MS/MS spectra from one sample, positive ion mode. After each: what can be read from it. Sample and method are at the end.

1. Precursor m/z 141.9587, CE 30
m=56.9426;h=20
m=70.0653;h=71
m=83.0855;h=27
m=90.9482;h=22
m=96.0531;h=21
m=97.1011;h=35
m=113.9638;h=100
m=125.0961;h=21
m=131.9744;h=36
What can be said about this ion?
Likely inorganic or metal-containing ion. A better scan would help confirm this. (p = 0.78) The spectrum may be mixed. Retention time: 0.0 min.

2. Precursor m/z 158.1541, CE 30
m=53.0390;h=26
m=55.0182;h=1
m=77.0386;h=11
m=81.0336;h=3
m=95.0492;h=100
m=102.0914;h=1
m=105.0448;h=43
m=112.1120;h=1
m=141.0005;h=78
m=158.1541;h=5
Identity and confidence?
Ion formula probably C9H20NO+. This spectrum alone may not be enough to confirm it. Some main peaks are unassigned, so the spectrum may be mixed. The spectrum may be mixed. Retention time: 0.2 min.

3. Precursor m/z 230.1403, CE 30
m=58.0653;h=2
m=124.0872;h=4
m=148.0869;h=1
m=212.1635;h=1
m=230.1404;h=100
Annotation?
Ion formula probably C12H16N5+. (p = 0.62). Retention time: 0.1 min.
Peak assignments: 58.0653 = C3H8N+ | 124.0872 = C6H10N3+ | 148.0869 = C8H10N3+ loss of C4H6N2 | 230.1404 = C12H16N5+ precursor

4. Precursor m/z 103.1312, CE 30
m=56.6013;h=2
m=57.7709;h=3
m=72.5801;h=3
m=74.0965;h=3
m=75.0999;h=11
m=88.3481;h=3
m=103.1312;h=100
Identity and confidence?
Composition C6H16N+; not identified further. The selected precursor is its M+1 isotope peak. Retention time: 0.2 min.

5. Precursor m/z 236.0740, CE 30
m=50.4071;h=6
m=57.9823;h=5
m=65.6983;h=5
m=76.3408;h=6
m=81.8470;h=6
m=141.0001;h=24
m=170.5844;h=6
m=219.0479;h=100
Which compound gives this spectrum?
Composition C12H14NO2S+; not identified further. (p = 0.92). Retention time: 0.0 min.
Peak assignments: 141.0001 = C6H5O2S+ loss of C6H9N | 219.0479 = C12H11O2S+ loss of NH3

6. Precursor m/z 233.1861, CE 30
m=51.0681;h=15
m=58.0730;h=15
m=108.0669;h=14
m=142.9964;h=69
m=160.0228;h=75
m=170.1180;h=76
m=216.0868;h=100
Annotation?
Ion formula probably C11H25N2O3+. Some main peaks are unassigned, so the spectrum may be mixed. The spectrum may be mixed. Retention time: 0.2 min.

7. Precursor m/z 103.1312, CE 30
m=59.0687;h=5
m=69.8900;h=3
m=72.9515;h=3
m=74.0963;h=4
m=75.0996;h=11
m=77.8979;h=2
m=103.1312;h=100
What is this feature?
Composition C6H16N+; not identified further. The selected precursor is its M+1 isotope peak. Retention time: 0.0 min.

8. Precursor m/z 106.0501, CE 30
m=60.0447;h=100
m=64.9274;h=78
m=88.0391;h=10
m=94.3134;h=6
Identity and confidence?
Ion C3H8NO3+, likely [M+H]+ of C3H7NO3; structure open. Class: Carboxylic acids and derivatives. (p = 0.97). Retention time: 0.2 min.
Peak assignments: 60.0447 = C2H6NO+ loss of CH2O2 | 88.0391 = C3H6NO2+ loss of H2O
Ranked candidates for C3H7NO3 [M+H]+: SERINE, NC(CO)C(=O)O 0.41 | other 0.59

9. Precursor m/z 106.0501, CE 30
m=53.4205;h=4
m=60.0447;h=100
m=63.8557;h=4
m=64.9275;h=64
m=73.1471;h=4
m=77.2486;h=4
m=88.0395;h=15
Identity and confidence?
Ion C3H8NO3+, likely [M+H]+ of C3H7NO3; structure open. Class: Carboxylic acids and derivatives. (p = 0.98). Retention time: 0.2 min.
Peak assignments: 60.0447 = C2H6NO+ loss of CH2O2 | 88.0395 = C3H6NO2+ loss of H2O
Ranked candidates for C3H7NO3 [M+H]+: SERINE, NC(CO)C(=O)O 0.41 | other 0.59

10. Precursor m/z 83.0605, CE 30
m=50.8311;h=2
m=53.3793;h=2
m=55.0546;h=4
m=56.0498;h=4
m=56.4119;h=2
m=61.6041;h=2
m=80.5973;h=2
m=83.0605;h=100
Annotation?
Ion C4H7N2+, likely [M+H]+ of C4H6N2; structure open. Retention time: 0.1 min.

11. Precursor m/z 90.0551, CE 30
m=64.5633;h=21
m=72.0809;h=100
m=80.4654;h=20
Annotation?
Composition C3H8NO2+; not identified further. A better scan would help confirm this. Some main peaks are unassigned, so the spectrum may be mixed. Retention time: 0.2 min.

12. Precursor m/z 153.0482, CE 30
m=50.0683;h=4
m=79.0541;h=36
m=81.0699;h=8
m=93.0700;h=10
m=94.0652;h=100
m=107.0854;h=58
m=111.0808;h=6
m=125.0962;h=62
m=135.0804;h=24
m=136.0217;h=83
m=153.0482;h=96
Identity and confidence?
[M+H]+ of C7H8N2S; best candidate, uncertain: 1-Phenyl-2-thiourea, NC(=S)Nc1ccccc1. Class: Benzene and substituted derivatives. (p = 0.69). Retention time: 0.1 min.
Peak assignments: 79.0541 = C6H7+ loss of CH2N2S | 81.0699 = C6H9+ loss of CN2S | 93.0700 = C7H9+ loss of N2S | 94.0652 = C6H8N+ loss of CHNS | 136.0217 = C7H6NS+ loss of NH3 | 153.0482 = C7H9N2S+ precursor
Ranked candidates for C7H8N2S [M+H]+: 1-Phenyl-2-thiourea, NC(=S)Nc1ccccc1 0.69 | other 0.31

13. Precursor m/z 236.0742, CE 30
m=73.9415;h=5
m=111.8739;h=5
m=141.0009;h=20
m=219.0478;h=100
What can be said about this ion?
Ion formula probably C12H14NO2S+. (p = 0.81). Retention time: 0.1 min.
Peak assignments: 141.0009 = C6H5O2S+ loss of C6H9N | 219.0478 = C12H11O2S+ loss of NH3

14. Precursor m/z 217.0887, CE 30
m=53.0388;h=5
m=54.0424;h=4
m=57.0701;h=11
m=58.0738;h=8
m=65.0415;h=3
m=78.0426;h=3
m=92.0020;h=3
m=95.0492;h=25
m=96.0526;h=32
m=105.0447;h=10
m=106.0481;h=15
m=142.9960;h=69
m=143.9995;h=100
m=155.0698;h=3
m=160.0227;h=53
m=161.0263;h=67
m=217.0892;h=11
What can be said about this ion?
Reads as magnesium adduct ion (MgC4H16N3O4Na+). (p = 0.55). Retention time: 0.0 min.

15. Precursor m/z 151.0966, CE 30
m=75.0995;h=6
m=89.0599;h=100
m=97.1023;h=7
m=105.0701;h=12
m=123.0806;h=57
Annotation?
Ion C6H15O4+, likely [M+H]+ of C6H14O4; structure open. (p = 0.82). Retention time: 0.1 min.
Peak assignments: 89.0599 = C4H9O2+ loss of C2H6O2
Ranked candidates for C6H14O4 [M+H]+: Triethylene glycol, OCCOCCOCCO 0.37 | other 0.63

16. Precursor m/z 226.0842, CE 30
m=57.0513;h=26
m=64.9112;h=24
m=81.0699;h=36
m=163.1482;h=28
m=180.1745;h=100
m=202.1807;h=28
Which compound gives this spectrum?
Composition C9H17KNO3+; not identified further. Another ion of the same compound would help confirm this. Retention time: 0.1 min.

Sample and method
Source: Arabidopsis thaliana
MS platform: Thermo Q Exactive HF hybrid Orbitrap
Sample: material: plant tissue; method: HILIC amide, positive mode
Data set: Arabidopsis Nit1 knockout metabolomics
Repository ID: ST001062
